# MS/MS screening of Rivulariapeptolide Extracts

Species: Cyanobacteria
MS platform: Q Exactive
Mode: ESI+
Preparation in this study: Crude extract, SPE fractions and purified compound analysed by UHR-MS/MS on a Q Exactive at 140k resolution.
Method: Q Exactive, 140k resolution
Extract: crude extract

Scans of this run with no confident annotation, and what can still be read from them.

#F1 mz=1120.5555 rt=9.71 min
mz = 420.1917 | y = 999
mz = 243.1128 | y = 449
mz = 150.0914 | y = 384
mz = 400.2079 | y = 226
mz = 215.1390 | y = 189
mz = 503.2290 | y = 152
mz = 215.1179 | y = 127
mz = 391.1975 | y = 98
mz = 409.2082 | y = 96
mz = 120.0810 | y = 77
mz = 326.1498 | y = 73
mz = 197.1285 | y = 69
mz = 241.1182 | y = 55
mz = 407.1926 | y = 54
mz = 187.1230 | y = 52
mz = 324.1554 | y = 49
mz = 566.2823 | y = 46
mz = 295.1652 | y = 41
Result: By mass alone: 150.0914 C9H12NO+, 120.0810 C8H10N+.

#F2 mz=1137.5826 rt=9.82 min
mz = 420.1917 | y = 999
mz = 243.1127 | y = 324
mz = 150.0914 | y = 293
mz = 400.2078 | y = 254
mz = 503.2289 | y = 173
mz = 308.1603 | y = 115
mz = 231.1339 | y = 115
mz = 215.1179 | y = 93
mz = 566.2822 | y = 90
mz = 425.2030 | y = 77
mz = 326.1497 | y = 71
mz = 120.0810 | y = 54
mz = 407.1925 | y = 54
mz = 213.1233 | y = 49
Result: By mass alone: 150.0914 C9H12NO+, 120.0810 C8H10N+.

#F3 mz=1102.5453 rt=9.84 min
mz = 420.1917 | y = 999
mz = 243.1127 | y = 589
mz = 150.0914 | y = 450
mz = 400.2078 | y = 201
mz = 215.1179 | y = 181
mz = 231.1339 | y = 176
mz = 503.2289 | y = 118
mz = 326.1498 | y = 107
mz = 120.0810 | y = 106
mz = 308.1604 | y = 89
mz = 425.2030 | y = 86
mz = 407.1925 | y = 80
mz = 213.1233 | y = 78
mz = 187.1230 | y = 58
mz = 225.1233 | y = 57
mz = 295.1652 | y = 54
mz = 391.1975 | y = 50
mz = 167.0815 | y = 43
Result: By mass alone: 150.0914 C9H12NO+, 120.0810 C8H10N+.

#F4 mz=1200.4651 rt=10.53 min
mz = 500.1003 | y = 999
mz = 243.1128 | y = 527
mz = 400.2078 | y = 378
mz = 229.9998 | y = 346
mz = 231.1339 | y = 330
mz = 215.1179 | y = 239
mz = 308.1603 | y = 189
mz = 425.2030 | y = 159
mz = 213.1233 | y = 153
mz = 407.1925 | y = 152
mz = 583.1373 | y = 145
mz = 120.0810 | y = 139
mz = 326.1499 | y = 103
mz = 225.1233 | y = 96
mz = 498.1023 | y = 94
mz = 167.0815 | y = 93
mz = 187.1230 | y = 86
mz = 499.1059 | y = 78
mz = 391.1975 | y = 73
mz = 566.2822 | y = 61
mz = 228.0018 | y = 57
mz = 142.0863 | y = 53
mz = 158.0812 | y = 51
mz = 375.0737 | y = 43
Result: By mass alone: 167.0815 C8H11N2O2+, 158.0812 C7H12NO3+, 142.0863 C7H12NO2+, 120.0810 C8H10N+.

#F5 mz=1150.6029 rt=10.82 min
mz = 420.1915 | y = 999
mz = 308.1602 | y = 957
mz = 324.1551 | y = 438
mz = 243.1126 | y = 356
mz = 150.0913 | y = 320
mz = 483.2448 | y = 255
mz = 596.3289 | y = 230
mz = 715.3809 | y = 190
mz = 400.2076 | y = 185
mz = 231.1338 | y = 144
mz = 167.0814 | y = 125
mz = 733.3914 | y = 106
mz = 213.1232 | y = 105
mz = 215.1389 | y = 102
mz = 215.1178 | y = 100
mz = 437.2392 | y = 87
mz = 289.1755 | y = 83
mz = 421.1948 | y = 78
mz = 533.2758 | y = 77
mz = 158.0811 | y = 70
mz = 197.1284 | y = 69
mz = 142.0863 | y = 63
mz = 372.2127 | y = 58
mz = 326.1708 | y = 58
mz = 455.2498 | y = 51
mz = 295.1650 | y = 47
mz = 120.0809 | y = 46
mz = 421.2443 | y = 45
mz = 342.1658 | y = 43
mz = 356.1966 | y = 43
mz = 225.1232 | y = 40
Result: By mass alone: 167.0814 C8H11N2O2+, 158.0811 C7H12NO3+, 150.0913 C9H12NO+, 142.0863 C7H12NO2+.

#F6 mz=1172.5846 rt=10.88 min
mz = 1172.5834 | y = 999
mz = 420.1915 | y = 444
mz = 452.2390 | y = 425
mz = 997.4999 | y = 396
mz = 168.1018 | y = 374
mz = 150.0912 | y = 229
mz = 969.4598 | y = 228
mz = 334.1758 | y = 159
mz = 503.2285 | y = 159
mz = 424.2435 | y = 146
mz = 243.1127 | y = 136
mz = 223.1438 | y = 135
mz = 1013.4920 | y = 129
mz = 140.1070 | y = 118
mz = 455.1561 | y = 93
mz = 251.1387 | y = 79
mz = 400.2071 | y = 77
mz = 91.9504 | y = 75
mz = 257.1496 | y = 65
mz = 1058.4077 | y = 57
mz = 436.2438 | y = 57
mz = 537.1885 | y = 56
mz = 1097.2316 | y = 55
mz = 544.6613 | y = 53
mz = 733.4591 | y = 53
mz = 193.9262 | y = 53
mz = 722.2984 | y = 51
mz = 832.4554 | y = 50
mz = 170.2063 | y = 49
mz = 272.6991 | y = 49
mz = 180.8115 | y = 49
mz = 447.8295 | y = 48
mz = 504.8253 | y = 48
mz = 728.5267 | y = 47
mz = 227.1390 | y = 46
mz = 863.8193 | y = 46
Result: By mass alone: 150.0912 C9H12NO+, 140.1070 C8H14NO+.

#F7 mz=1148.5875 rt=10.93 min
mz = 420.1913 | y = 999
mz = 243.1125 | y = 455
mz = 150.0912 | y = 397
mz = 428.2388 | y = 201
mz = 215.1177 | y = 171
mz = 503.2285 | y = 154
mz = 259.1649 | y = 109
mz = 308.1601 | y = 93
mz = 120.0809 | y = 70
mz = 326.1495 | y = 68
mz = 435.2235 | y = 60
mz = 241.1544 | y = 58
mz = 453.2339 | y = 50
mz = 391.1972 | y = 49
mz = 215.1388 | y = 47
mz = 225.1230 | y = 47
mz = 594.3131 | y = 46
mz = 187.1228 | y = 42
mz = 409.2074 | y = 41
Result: By mass alone: 150.0912 C9H12NO+, 120.0809 C8H10N+.

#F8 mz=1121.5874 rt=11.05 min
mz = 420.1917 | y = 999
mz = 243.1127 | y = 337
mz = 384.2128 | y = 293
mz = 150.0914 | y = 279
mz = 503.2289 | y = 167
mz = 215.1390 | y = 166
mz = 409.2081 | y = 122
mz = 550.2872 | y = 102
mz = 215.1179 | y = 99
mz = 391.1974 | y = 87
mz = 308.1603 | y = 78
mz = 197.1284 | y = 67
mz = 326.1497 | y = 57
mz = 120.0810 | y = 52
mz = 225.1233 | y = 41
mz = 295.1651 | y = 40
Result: By mass alone: 150.0914 C9H12NO+, 120.0810 C8H10N+.

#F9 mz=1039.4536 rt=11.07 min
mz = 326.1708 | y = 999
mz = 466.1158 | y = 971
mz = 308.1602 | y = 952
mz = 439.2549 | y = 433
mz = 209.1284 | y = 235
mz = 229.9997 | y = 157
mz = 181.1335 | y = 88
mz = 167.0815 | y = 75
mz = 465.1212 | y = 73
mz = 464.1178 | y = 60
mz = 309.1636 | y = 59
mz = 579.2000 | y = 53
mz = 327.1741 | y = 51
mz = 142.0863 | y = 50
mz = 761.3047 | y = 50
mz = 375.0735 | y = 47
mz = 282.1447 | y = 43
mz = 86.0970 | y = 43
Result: By mass alone: 167.0815 C8H11N2O2+, 142.0863 C7H12NO2+.

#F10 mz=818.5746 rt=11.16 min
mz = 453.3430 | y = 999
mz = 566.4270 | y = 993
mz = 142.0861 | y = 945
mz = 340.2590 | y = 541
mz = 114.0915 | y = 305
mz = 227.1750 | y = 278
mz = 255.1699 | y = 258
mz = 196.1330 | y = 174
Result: By mass alone: 142.0861 C7H12NO2+, 114.0915 C6H12NO+.

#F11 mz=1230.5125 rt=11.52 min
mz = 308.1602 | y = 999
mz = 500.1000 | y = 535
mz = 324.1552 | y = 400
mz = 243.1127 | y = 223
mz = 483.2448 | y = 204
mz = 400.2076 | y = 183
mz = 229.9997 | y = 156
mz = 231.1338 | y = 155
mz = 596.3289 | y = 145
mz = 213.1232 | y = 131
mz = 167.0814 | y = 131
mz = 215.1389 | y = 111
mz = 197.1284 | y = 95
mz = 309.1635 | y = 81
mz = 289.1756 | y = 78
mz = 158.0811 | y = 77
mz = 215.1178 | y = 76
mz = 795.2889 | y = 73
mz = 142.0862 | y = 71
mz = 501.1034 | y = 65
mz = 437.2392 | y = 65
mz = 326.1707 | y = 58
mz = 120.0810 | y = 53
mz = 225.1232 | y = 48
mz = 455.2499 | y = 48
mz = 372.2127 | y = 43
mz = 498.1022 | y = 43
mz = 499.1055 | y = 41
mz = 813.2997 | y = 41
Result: By mass alone: 167.0814 C8H11N2O2+, 158.0811 C7H12NO3+, 142.0862 C7H12NO2+, 120.0810 C8H10N+.

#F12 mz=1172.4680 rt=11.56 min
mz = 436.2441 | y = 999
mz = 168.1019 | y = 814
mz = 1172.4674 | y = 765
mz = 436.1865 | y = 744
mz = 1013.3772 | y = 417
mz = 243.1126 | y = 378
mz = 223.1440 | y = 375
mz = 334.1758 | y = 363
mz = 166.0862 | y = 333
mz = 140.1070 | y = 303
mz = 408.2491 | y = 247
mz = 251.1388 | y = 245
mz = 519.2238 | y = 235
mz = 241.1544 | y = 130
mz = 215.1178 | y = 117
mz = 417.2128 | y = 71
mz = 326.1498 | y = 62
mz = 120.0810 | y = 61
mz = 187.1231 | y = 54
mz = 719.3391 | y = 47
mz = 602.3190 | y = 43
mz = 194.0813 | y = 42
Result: By mass alone: 140.1070 C8H14NO+, 120.0810 C8H10N+.

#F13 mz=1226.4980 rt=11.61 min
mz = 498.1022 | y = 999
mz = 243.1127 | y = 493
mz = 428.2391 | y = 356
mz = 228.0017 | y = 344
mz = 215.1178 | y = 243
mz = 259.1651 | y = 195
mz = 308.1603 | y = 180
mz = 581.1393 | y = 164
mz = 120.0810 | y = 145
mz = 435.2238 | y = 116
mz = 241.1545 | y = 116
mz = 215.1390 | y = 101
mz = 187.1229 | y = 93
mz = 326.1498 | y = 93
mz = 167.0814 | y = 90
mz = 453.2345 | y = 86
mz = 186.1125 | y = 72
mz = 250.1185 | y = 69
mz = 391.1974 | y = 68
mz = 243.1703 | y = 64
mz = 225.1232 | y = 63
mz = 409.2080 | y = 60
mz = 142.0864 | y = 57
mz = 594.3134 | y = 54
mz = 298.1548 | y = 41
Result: By mass alone: 167.0814 C8H11N2O2+, 142.0864 C7H12NO2+, 120.0810 C8H10N+.

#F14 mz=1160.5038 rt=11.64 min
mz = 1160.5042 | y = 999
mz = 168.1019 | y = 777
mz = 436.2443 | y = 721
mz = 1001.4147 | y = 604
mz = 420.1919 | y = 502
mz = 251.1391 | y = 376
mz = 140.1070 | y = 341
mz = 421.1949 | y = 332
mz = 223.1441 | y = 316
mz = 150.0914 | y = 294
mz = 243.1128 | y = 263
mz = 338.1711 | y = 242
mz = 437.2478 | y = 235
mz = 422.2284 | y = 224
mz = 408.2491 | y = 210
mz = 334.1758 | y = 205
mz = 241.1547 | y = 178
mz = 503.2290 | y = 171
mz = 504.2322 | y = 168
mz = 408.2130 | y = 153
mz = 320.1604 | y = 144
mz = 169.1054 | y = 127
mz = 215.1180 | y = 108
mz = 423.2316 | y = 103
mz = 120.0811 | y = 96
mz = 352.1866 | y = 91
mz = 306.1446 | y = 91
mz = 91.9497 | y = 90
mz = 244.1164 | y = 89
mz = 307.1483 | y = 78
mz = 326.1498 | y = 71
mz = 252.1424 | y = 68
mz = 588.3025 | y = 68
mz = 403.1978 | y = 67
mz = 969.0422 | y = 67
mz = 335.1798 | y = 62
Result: By mass alone: 168.1019 C9H14NO2+, 150.0914 C9H12NO+, 140.1070 C8H14NO+, 120.0811 C8H10N+.

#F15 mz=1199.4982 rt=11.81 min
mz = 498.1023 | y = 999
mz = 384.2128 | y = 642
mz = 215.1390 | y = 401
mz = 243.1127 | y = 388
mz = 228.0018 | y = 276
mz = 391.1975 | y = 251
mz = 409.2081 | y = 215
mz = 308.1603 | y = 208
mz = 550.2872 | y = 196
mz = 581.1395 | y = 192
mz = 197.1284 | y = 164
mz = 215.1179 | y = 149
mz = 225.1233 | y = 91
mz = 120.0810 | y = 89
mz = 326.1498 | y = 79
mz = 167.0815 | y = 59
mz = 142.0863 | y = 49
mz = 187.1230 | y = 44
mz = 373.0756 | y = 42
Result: By mass alone: 167.0815 C8H11N2O2+, 120.0810 C8H10N+.

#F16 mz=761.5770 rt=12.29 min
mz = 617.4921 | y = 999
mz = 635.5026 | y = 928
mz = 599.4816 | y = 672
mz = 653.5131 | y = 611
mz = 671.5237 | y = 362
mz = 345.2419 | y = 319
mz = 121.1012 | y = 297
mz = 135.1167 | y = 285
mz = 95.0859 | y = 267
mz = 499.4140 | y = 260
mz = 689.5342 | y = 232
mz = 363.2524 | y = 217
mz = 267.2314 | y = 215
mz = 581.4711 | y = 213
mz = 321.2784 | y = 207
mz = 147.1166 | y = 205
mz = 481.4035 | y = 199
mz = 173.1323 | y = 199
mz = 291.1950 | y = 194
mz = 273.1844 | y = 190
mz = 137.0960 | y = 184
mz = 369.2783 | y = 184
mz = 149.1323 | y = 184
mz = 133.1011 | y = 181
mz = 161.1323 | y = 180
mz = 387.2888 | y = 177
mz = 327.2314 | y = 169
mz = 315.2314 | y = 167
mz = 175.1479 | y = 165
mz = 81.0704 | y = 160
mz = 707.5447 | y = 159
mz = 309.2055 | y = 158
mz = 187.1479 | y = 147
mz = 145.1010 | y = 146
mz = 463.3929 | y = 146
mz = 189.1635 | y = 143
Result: Neutral losses: 3 H2O to 707.5447. By mass alone: 173.1323 C13H17+, 161.1323 C12H17+, 149.1323 C11H17+, 147.1166 C11H15+, 145.1010 C11H13+, 137.0960 C9H13O+, 135.1167 C10H15+, 133.1011 C10H13+, 121.1012 C9H13+, 95.0859 C7H11+, 81.0704 C6H9+.
